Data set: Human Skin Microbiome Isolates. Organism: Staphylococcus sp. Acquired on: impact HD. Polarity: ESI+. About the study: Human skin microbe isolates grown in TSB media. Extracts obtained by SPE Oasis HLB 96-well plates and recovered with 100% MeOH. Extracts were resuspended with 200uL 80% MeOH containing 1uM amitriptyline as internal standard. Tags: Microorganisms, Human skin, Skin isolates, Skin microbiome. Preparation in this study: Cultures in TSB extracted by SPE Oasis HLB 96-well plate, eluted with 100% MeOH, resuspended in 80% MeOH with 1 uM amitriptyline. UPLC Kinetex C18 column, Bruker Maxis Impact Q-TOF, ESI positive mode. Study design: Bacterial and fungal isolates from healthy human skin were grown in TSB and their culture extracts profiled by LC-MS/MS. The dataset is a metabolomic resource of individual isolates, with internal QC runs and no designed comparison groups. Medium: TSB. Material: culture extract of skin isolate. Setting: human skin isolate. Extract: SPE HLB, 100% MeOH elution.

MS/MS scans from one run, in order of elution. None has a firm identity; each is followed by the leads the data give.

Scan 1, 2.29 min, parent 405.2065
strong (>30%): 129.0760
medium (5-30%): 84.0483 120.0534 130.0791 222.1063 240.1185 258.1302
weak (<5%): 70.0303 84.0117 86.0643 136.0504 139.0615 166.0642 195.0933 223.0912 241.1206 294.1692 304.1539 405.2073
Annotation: Probably not a sample metabolite as such: magnesium adduct ion, MgC14H34N2O8Na+. Estimated probability 0.58.

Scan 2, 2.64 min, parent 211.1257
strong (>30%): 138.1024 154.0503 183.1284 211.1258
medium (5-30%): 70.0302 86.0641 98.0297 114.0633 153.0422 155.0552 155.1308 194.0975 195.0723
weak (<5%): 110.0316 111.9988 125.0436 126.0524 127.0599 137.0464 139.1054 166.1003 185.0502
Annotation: No formula scored well. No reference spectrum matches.

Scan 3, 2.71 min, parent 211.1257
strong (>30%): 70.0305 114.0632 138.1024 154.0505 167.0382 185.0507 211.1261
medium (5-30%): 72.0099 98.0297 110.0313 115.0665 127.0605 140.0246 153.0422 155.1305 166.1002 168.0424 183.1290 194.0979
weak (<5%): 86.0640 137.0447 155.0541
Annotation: Neutral losses: NH3 to 194.0979. No formula scored well. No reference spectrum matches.

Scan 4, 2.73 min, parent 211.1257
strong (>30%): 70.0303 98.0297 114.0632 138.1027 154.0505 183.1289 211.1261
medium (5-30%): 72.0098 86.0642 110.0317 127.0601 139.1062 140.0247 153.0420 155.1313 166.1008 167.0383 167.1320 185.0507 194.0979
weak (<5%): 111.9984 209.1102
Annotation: Neutral losses: NH3 to 194.0979. No formula scored well. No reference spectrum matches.

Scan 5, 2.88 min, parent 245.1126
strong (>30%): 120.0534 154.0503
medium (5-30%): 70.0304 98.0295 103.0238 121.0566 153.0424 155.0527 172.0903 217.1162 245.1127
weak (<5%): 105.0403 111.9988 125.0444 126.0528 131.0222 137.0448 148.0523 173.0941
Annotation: Neutral losses: CO to 217.1162. Low-mass fragments fit 154.0503 C7H8NO3+. No formula scored well. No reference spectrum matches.

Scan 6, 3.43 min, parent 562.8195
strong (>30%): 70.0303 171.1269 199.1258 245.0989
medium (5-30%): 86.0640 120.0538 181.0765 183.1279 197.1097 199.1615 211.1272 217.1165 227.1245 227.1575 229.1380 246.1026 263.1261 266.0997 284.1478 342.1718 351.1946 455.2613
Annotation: No formula scored well. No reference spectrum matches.

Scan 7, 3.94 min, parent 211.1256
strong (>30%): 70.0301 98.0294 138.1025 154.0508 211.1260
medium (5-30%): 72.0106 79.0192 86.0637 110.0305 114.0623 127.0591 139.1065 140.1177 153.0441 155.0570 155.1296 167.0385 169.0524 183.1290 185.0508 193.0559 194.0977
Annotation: Neutral losses: NH3 to 194.0977. No formula scored well. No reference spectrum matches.

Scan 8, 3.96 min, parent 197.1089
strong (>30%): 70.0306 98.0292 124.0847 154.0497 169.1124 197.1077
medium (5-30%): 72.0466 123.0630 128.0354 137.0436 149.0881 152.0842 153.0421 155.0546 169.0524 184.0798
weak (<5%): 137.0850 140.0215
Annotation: Neutral losses: CO to 169.1124. No formula scored well. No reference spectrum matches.

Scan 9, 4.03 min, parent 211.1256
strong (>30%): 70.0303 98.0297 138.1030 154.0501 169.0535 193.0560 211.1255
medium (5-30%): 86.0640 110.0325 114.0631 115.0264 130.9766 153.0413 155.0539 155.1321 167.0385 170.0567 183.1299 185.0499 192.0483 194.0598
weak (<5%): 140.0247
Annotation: Neutral losses: CO to 183.1299. No formula scored well. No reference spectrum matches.

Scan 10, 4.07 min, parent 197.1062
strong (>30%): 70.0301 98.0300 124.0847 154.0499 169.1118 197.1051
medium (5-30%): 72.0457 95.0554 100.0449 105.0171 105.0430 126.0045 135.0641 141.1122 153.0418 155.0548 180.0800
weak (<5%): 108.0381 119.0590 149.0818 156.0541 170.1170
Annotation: Neutral losses: NH3 to 180.0800, CO to 169.1118. Low-mass fragments fit 154.0499 C7H8NO3+. No formula scored well. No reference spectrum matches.

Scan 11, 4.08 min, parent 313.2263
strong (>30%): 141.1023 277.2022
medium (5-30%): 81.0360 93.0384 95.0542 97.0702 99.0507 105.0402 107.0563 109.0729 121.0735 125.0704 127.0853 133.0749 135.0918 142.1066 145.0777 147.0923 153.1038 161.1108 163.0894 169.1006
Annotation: Low-mass fragments fit 169.1006 C13H13+, 141.1023 C7H13N2O+, 135.0918 C8H11N2+. No formula scored well. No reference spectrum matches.

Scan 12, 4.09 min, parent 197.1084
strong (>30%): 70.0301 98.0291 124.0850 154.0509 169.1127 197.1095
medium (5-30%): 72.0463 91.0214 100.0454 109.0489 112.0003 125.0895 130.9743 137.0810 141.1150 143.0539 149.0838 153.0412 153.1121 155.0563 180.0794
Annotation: Neutral losses: CO to 169.1127. No formula scored well. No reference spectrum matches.

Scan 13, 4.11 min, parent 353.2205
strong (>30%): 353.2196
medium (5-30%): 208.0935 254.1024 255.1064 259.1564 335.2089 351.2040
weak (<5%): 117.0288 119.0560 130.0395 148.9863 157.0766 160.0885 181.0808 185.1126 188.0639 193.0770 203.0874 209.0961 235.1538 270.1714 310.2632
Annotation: Neutral losses: H2O to 335.2089. Low-mass fragments fit 130.0395 C7H4N3+. No formula scored well. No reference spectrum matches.

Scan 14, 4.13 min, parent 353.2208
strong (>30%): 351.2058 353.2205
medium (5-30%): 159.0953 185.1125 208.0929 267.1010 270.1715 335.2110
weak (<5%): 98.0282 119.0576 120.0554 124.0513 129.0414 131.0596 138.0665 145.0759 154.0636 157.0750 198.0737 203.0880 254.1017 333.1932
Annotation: Low-mass fragments fit 145.0759 C9H9N2+, 138.0665 C6H8N3O+. No formula scored well. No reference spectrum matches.

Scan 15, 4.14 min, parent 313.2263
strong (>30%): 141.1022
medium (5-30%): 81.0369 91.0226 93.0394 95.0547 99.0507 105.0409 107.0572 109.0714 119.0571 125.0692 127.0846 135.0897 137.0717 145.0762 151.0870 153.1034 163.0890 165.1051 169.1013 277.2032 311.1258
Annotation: Low-mass fragments fit 169.1013 C13H13+, 151.0870 C8H11N2O+, 145.0762 C9H9N2+, 141.1022 C7H13N2O+. No formula scored well. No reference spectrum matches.
